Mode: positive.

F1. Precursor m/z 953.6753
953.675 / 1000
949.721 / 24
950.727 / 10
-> Ion formula probably C48H98NaO16+. Another ion of the same compound would help confirm this. Elutes at 8.1 min.

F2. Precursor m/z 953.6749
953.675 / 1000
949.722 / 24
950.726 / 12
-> Ion formula probably C48H98NaO16+. Another ion of the same compound would help confirm this. Elutes at 8.1 min.

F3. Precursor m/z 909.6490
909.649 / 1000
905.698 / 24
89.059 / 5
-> Ion formula probably C46H94NaO15+. Another ion of the same compound would help confirm this. Elutes at 8.1 min.
